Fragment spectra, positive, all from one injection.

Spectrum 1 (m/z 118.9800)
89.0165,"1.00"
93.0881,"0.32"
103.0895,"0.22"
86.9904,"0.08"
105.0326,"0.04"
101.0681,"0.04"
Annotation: Likely inorganic or metal-containing ion. A better scan would help confirm this. Confidence 0.78. It comes off at 472 s.

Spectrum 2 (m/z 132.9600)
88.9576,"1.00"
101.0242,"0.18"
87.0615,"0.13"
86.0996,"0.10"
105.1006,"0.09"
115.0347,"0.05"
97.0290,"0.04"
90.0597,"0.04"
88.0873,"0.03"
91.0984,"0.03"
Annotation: Likely inorganic or metal-containing ion. A better scan would help confirm this. Confidence 0.78. It comes off at 474 s.

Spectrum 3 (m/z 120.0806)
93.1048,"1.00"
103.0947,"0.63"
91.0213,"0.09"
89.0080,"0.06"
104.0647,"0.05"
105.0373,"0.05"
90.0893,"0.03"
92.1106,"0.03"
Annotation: Best ion formula, uncertain: C8H10N+. A better scan would help confirm this. Some main peaks are unassigned, so the spectrum may be mixed. It comes off at 474 s.

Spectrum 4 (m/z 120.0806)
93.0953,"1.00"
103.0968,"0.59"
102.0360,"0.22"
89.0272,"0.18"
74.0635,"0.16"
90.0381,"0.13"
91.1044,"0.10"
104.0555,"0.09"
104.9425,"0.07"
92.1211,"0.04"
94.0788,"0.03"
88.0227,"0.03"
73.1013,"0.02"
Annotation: Ion formula C8H10N+; adduct and structure open. A better scan would help confirm this. Some main peaks are unassigned, so the spectrum may be mixed. It comes off at 472 s.

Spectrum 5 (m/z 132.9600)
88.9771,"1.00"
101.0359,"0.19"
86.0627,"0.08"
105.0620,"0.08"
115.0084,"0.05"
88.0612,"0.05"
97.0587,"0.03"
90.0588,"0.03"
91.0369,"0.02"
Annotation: Likely inorganic or metal-containing ion. A better scan would help confirm this. Confidence 0.78. It comes off at 473 s.

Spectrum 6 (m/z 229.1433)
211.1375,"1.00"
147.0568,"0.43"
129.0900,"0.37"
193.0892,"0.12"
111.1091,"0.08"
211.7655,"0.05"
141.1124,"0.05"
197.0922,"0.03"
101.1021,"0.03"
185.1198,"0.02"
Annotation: Best ion formula, uncertain: C12H21O4+. A better scan would help confirm this. Some main peaks are unassigned, so the spectrum may be mixed. It comes off at 473 s.

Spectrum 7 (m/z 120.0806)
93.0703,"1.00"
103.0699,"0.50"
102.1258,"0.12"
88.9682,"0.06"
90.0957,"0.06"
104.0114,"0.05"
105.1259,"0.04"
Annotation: Best ion formula, uncertain: C8H10N+. Confidence 0.65. It comes off at 473 s.
Fragment ions: 93.0703 C7H9+ loss of HCN

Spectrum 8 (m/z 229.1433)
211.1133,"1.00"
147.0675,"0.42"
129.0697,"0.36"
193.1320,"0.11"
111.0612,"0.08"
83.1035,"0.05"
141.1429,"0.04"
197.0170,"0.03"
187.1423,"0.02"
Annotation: Best ion formula, uncertain: C12H21O4+. A better scan would help confirm this. Some main peaks are unassigned, so the spectrum may be mixed. It comes off at 472 s.

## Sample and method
Source: Homo sapiens
MS platform: LTQ Orbitrap Velos (Thermo Scientific)
Study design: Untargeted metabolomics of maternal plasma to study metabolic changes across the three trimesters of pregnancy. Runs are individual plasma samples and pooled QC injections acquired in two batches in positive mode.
Run details: material: maternal plasma
Title: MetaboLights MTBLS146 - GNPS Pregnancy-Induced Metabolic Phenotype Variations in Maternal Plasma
